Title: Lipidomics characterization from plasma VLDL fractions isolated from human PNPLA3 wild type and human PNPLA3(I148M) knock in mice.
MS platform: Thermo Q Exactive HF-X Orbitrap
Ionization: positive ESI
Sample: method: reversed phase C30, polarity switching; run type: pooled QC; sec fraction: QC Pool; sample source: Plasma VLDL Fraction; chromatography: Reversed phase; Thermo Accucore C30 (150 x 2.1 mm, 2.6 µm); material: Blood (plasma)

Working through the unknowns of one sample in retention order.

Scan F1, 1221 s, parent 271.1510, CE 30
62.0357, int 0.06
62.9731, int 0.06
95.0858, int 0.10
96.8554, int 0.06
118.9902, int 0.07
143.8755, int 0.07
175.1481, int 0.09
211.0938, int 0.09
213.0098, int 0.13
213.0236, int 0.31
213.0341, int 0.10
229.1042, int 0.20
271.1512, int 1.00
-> Neutral losses: C3H6 to 229.1042. Low-mass fragments fit 95.0858 C7H11+. No confident formula. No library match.

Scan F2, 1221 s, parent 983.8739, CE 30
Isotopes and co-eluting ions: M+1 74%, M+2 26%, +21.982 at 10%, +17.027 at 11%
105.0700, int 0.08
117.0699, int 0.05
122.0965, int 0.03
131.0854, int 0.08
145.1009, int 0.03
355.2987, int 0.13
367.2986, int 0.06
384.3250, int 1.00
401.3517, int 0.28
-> Low-mass fragments fit 131.0854 C10H11+, 117.0699 C9H9+, 105.0700 C8H9+. No confident formula. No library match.

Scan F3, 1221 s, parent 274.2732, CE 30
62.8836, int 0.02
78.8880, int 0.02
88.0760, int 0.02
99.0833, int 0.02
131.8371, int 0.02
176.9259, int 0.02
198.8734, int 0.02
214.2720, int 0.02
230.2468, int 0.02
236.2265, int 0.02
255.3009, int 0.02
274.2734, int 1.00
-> Ion formula probably C16H36NO2+. A better scan would help confirm this.

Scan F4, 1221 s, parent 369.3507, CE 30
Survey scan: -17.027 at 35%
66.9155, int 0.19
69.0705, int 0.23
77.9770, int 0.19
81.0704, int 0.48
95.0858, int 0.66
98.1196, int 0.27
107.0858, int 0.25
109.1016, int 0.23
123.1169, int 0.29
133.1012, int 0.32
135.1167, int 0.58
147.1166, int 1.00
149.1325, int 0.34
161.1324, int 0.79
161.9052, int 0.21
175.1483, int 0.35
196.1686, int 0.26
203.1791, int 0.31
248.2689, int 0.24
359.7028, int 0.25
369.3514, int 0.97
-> Tentatively 5-beta-cholestan-3-beta,6-beta-diol, CC(C)CCCC(C)C1CCC2C3CC(O)C4CC(O)CCC4(C)C3CCC12C or a related isomer (C27H48O2, [M+H-2H2O]+). Class: Steroids and steroid derivatives.

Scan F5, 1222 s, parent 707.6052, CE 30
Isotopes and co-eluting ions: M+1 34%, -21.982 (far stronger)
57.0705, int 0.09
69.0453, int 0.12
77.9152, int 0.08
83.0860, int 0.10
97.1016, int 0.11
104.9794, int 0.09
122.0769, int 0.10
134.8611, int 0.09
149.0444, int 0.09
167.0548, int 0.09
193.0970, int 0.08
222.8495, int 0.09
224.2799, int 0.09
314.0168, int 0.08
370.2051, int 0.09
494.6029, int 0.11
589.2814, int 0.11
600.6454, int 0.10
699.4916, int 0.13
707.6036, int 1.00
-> Ion formula probably C44H80N2NaO3+. Another ion of the same compound would help confirm this.

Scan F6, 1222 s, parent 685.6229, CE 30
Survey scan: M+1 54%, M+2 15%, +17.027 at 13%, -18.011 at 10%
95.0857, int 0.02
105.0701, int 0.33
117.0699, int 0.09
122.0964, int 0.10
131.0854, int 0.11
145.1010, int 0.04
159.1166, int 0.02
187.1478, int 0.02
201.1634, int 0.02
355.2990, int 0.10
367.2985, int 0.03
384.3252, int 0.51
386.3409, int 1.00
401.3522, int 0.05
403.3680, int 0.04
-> Main product ions: 401.3522 C26H45N2O+, 355.2990 C25H39O+, 131.0854 C10H11+, 122.0964 C8H12N+, 117.0699 C9H9+, 105.0701 C8H9+. Likely formula C44H80N2O3 ([M+H]+, ion C44H81N2O3+).

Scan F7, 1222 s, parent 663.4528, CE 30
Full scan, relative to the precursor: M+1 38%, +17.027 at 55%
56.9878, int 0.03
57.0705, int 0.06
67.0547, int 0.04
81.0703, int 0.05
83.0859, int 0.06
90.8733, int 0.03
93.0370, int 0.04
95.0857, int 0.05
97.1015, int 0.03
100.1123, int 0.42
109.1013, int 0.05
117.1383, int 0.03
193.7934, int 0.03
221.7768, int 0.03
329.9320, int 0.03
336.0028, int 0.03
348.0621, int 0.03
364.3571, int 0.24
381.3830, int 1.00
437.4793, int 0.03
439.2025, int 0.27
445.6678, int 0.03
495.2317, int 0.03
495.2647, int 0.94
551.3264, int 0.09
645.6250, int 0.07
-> Peaks explained: 439.2025 C26H32O4P+, 57.0705 C4H9+. Likely formula C42H63O4P ([M+H]+, ion C42H64O4P+).

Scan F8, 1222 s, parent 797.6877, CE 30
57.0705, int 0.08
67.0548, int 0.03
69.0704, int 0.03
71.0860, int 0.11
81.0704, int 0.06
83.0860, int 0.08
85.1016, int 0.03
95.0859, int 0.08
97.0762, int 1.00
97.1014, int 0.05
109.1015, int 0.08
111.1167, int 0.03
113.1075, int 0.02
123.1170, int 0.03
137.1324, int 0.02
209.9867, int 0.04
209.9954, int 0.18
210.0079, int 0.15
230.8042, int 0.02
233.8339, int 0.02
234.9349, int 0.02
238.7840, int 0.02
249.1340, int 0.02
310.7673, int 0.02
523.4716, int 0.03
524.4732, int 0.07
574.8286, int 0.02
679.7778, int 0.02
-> Low-mass fragments fit 97.0762 C5H9N2+, 95.0859 C7H11+, 71.0860 C5H11+. No confident formula. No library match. The spectrum may be mixed.

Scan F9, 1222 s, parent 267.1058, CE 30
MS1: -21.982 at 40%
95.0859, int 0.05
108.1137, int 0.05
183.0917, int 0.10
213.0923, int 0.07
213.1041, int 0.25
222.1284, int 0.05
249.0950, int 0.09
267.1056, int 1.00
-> Neutral losses: H2O to 249.0950. Low-mass fragments fit 95.0859 C7H11+. No confident formula. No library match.

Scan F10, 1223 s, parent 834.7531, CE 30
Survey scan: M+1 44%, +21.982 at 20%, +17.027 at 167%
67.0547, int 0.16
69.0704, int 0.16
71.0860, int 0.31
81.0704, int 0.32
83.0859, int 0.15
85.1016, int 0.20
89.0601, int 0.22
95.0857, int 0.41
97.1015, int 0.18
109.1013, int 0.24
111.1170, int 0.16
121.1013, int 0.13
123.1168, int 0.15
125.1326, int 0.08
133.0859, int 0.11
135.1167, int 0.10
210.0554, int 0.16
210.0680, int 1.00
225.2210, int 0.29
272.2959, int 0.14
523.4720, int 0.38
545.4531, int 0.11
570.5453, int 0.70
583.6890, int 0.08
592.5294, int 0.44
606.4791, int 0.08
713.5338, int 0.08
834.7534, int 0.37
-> Peaks explained: 592.5294 C37H70NO4+, 570.5453 C35H72NO4+, 523.4720 C33H63O4+, 95.0857 C7H11+. Ion formula probably C52H100NO6+.

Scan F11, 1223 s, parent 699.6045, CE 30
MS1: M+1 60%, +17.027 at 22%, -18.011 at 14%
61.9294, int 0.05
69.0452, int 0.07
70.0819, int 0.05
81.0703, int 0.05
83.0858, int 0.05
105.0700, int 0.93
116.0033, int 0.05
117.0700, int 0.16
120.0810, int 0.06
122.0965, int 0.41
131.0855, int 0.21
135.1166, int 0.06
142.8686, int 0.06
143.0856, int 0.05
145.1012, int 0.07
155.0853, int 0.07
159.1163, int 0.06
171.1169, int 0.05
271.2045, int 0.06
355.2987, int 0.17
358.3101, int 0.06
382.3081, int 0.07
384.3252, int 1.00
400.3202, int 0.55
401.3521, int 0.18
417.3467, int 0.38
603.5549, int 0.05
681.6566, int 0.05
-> Fragments: 417.3467 C26H45N2O2+, 401.3521 C26H45N2O+, 400.3202 C26H42NO2+, 131.0855 C10H11+, 122.0965 C8H12N+, 105.0700 C8H9+. Ion formula probably C44H79N2O4+.
Candidates for C44H78N2O4 [M+H]+, with the chance of each: CCCCCCC(O)CC=CCCCCCCCC(=O)NCc1cccc(CNC(=O)CCCCCCCCCCC(O)CCCCCC)c1 (in silico): 15%; other: 85%

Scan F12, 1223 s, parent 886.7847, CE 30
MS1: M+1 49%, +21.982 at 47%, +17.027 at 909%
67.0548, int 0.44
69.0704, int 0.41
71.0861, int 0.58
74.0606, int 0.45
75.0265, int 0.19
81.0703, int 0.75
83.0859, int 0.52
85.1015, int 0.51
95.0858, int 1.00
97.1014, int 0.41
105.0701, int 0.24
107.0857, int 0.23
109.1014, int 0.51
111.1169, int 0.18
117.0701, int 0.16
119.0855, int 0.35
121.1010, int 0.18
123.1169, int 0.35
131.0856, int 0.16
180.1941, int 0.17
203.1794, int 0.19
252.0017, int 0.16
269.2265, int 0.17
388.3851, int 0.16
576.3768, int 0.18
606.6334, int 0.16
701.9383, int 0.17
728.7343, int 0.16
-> Fragments: 109.1014 C8H13+, 95.0858 C7H11+, 85.1015 C6H13+, 83.0859 C6H11+, 81.0703 C6H9+, 71.0861 C5H11+. Ion formula probably C56H104NO6+. Class: Glycerolipids.

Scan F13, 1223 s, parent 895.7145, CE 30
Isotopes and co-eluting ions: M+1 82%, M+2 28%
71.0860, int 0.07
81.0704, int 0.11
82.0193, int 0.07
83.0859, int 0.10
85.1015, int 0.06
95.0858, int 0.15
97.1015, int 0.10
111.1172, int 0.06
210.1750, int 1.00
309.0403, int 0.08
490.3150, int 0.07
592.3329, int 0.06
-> Ion formula probably C55H100KO6+. Another ion of the same compound would help confirm this.

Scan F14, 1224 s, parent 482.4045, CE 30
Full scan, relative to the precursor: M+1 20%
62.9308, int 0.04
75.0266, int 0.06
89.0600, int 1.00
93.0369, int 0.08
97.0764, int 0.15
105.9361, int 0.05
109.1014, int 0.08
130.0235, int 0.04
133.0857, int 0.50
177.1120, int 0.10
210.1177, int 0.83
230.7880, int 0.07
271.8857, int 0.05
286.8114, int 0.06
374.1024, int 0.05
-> Likely formula C25H52O7 ([M+NH4]+, ion C25H56NO7+). Class: Organooxygen compounds. A better scan would help confirm this.
Candidates for C25H52O7 [M+NH4]+, with the chance of each: CCCCCCCCCCCCCOCCOCCOCCOCCOCCOCCO: 46%; CC(C)CCCCCCCCCCOCCOCCOCCOCCOCCOCCO: 3%; other: 51%

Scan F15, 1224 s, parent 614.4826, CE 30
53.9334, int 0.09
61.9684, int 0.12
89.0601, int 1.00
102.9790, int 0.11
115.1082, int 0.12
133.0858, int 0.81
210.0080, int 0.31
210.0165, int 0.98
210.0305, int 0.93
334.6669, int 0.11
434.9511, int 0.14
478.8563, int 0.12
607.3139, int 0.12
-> Ion formula probably C31H68NO10+.

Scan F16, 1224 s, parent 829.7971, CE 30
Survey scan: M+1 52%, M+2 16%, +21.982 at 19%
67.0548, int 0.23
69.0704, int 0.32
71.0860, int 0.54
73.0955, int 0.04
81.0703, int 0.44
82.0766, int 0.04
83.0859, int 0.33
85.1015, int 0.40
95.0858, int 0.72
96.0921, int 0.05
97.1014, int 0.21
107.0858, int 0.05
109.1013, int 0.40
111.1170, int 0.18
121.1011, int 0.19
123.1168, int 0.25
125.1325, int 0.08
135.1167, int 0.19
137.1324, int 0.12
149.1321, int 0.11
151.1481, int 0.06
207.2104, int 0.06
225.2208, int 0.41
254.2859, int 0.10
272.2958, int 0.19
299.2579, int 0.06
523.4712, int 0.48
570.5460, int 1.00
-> Low-mass fragments fit 95.0858 C7H11+, 81.0703 C6H9+, 71.0860 C5H11+. No confident formula. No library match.

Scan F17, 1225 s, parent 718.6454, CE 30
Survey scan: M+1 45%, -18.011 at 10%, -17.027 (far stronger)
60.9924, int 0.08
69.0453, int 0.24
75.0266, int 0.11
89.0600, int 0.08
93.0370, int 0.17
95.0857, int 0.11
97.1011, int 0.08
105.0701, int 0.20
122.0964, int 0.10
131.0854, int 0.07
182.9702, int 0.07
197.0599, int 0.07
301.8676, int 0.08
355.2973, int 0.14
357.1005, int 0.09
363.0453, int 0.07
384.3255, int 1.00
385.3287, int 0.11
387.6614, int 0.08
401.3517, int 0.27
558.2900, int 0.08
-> Low-mass fragments fit 105.0701 C8H9+, 95.0857 C7H11+, 69.0453 C3H5N2+. Ranked ion formulas (unconfirmed): C44H84N3O4+ 0.45. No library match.

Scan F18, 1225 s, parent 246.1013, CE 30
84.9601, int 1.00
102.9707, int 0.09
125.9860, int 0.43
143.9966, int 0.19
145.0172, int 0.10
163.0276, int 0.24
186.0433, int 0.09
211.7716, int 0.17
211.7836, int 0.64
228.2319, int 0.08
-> Likely calcium adduct ion: CaC9H20NO4+.

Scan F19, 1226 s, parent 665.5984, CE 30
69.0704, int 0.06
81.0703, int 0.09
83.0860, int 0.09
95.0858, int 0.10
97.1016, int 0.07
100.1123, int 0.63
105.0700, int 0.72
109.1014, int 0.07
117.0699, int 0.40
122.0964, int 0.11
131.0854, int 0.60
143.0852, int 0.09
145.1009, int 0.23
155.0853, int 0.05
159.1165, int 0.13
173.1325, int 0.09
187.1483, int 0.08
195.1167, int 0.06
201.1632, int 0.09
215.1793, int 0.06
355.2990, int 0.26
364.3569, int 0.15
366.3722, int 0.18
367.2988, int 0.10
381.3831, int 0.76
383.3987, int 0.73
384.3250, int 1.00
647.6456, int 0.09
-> Low-mass fragments fit 131.0854 C10H11+, 105.0700 C8H9+, 100.1123 C6H14N+. No confident formula. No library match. The spectrum may be mixed.
